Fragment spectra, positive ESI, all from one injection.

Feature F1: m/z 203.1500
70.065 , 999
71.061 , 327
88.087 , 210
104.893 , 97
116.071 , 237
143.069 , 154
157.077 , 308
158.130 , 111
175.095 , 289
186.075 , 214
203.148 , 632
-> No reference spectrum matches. No formula scored well. Small ions: 116.071 C5H10NO2+, 88.087 C3H10N3+, 71.061 C3H7N2+, 70.065 C4H8N+. The spectrum may be mixed. Eluted at 8.9 min. Energy setting: 57.

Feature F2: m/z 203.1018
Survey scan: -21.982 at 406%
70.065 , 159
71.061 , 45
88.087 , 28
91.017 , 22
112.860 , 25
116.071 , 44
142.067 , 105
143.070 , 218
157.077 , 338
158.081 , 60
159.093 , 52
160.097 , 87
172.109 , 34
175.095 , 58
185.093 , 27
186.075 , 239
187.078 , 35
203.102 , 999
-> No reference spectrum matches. No formula scored well. Losses from the precursor: NH3 to 186.075, HNCO to 160.097, C5H8O4 to 71.061. Small ions: 116.071 C5H10NO2+, 71.061 C3H7N2+, 70.065 C4H8N+. Eluted at 8.8 min. Energy setting: 57.

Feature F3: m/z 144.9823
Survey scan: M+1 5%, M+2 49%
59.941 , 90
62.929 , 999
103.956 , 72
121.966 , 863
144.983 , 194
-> Likely inorganic or metal-containing ion. Estimated probability 0.80. Eluted at 9.8 min. Energy setting: 57.

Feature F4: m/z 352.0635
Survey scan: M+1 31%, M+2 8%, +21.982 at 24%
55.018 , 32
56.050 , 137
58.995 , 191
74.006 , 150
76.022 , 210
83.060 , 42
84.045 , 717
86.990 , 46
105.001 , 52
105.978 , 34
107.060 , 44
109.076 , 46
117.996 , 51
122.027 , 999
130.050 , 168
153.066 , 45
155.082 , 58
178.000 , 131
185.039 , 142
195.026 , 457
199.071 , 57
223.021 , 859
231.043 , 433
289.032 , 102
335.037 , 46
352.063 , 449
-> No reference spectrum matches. No formula scored well. Losses from the precursor: C5H7NO3 to 223.021. Small ions: 130.050 C5H8NO3+, 84.045 C4H6NO+, 56.050 C3H6N+. Eluted at 9.1 min. Energy setting: 57.

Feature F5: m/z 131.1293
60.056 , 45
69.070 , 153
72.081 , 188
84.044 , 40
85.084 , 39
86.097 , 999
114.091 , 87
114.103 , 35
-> C5H15N4+; most likely C5H14N4 as [M+H]+. No structure assigned. The spectrum may be mixed. Eluted at 8.8 min. Energy setting: 57.

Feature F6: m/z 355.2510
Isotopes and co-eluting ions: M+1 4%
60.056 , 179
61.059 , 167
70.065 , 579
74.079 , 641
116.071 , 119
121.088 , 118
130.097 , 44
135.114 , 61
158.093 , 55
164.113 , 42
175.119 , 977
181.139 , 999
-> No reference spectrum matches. No formula scored well. Small ions: 116.071 C5H10NO2+, 70.065 C4H8N+. Eluted at 9.4 min. Energy setting: 57.

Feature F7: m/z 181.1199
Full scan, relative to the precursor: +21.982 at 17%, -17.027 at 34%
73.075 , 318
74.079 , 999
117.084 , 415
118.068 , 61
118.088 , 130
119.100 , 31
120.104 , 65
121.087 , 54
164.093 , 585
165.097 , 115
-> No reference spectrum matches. No formula scored well. Losses from the precursor: NH3 to 164.093. Small ions: 164.093 C7H10N5+. Eluted at 8.7 min. Energy setting: 57.

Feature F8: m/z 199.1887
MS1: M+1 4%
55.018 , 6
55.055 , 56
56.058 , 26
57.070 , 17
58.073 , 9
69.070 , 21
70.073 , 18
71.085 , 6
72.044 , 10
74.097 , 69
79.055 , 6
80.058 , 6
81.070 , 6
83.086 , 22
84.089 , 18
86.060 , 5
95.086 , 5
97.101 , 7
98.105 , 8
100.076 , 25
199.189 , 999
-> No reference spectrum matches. No formula scored well. Small ions: 74.097 C4H12N+. Eluted at 9.3 min. Energy setting: 57.

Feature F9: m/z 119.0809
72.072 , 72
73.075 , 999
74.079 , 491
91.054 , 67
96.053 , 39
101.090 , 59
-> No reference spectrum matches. No formula scored well. Losses from the precursor: CH2O2 to 73.075. The spectrum may be mixed. Eluted at 9.6 min. Energy setting: 57.

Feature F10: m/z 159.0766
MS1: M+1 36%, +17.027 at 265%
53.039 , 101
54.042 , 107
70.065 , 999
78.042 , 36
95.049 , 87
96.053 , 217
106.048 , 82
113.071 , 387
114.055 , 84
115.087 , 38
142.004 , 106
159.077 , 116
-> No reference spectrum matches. No formula scored well. Losses from the precursor: CH2O2 to 113.071. Small ions: 114.055 C5H8NO2+, 113.071 C5H9N2O+, 95.049 C6H7O+, 70.065 C4H8N+, 53.039 C4H5+. Eluted at 8.7 min. Energy setting: 57.

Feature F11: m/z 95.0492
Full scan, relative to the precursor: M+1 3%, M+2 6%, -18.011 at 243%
51.023 , 101 "C4H3+ (C2H4O lost)"
53.039 , 228 "C4H5+ (C2H2O lost)"
67.054 , 70 "C5H7+ (CO lost)"
76.934 , 50
85.019 , 58
87.886 , 43
95.049 , 999 "precursor"
-> Tentatively Phenol, Oc1ccccc1 (C6H6O, [M+H]+). Estimated probability 0.59. Eluted at 9.3 min. Energy setting: 57.
Possible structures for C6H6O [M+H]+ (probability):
  Phenol, Oc1ccccc1: 59%
  bicyclo[2.2.0]hex-5-en-2-one, O=C1CC2C=CC12: 6%
  none of these: 35%

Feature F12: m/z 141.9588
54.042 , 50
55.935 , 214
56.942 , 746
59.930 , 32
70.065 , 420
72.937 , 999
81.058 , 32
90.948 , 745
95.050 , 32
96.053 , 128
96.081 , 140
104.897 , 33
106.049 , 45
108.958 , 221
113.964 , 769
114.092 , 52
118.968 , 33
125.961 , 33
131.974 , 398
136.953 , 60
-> Likely inorganic or metal-containing ion. Estimated probability 0.80. Eluted at 9.1 min. Energy setting: 57.

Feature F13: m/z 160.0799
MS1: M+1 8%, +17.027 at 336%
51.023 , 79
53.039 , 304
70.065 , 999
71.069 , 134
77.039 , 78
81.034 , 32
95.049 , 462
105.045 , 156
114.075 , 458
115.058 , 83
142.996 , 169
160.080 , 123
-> C6H11N2O3+; most likely C6H10N2O3 as [M+H]+. No structure assigned. What was isolated is the M+1 isotope of that ion. Estimated probability 0.82. Eluted at 8.8 min. Energy setting: 57.

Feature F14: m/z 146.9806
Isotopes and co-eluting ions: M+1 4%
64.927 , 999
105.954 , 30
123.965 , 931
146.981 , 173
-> Likely inorganic or metal-containing ion. Estimated probability 0.80. Eluted at 9.2 min. Energy setting: 57.

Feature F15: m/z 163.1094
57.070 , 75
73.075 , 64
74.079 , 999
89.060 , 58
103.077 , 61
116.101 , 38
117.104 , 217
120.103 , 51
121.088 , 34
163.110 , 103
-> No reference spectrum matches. No formula scored well. Losses from the precursor: CH2O2 to 117.104. Small ions: 89.060 C4H9O2+, 57.070 C4H9+. Eluted at 9.5 min. Energy setting: 57.

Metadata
Organism listed for the study: Eggerthella lenta
Instrument: Thermo Q Exactive HF hybrid Orbitrap
Sample metadata: sample: HR_c_TP4i_2; material: Bacterial culture supernatant; strain: c; time point: TP4; chromatography: HILIC; ACQUITY UPLC BEH Amide (150 x 2.1mm,1.7um); time: 56
Data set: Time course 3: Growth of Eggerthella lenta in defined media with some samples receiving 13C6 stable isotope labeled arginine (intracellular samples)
